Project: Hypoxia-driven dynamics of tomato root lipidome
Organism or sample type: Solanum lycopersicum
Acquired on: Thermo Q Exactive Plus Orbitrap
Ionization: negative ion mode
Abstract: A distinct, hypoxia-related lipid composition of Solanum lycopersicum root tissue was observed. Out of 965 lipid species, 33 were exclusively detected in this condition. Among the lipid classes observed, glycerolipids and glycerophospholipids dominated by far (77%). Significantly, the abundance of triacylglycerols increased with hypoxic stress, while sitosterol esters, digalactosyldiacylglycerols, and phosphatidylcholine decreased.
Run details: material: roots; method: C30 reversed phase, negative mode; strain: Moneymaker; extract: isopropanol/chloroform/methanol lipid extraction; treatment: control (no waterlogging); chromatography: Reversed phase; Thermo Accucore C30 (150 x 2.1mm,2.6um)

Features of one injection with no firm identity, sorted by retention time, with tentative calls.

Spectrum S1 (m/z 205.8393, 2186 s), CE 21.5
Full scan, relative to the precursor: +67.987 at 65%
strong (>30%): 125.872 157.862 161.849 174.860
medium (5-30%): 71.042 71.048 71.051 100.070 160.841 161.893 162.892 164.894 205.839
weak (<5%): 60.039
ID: Likely inorganic or metal-containing ion. Estimated probability 0.80.

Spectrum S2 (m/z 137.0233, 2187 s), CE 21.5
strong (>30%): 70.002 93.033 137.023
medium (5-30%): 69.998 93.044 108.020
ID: Likely inorganic or metal-containing ion. A better scan would help confirm this. Estimated probability 0.78.

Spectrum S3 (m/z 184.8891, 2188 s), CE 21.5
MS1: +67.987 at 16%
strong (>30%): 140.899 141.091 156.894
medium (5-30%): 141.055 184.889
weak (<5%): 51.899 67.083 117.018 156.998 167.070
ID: Mass differences fit CO to 156.894, CO2 to 140.899. No confident formula. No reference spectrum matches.

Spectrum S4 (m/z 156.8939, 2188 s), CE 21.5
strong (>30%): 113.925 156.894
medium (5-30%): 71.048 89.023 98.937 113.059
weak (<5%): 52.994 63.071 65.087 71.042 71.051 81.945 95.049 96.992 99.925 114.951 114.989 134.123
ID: Likely inorganic or metal-containing ion. Estimated probability 0.80. The spectrum may be mixed.

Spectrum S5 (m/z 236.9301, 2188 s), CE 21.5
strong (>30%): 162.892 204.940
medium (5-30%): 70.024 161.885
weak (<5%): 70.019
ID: Likely inorganic or metal-containing ion. Estimated probability 0.80.

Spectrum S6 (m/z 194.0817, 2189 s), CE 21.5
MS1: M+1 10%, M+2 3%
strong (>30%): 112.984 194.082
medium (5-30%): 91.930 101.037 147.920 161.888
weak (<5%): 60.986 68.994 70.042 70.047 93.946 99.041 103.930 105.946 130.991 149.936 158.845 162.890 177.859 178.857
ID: Likely inorganic or metal-containing ion. A better scan would help confirm this. Estimated probability 0.78.

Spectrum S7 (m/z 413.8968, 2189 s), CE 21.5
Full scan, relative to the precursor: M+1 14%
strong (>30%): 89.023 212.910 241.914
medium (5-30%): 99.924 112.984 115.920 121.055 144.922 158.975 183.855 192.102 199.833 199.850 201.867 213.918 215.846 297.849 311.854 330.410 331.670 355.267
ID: Likely inorganic or metal-containing ion. Estimated probability 0.80.

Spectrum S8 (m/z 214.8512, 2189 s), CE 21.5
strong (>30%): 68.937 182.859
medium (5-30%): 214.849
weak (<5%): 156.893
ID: Likely inorganic or metal-containing ion. Estimated probability 0.65. The spectrum may be mixed.

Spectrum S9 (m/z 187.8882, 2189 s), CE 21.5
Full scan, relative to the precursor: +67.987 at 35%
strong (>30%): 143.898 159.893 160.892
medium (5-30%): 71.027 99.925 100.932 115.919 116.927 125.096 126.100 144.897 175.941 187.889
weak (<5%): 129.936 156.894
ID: Likely inorganic or metal-containing ion. Estimated probability 0.80.

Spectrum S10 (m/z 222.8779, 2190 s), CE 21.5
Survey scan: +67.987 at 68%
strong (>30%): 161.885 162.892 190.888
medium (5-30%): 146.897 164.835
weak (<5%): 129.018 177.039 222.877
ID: Likely inorganic or metal-containing ion. Estimated probability 0.80.

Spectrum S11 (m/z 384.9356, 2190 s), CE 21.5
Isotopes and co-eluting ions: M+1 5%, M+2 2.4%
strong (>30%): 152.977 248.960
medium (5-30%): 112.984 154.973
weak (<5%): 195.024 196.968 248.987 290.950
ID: Likely inorganic or metal-containing ion. Estimated probability 0.80.

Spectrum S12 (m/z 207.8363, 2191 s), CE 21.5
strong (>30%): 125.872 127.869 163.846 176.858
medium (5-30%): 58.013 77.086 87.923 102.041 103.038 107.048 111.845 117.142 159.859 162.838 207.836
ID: Likely inorganic or metal-containing ion. Estimated probability 0.80. The spectrum may be mixed.

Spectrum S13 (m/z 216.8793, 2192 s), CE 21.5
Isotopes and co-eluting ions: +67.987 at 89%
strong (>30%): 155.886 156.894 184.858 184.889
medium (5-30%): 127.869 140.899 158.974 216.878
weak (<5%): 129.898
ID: Likely inorganic or metal-containing ion. Estimated probability 0.80.

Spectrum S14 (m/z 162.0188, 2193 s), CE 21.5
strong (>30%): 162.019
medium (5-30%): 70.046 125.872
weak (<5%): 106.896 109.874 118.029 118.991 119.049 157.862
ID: Likely inorganic or metal-containing ion. A better scan would help confirm this. Estimated probability 0.78.

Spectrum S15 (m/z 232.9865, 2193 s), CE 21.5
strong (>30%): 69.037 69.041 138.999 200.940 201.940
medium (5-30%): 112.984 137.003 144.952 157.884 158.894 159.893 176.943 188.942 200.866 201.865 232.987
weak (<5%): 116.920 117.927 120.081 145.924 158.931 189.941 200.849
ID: Likely inorganic or metal-containing ion. Estimated probability 0.80. The spectrum may be mixed.

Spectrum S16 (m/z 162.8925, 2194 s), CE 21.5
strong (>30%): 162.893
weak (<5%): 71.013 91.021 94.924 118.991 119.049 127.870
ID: Likely inorganic or metal-containing ion. A better scan would help confirm this. Estimated probability 0.78.
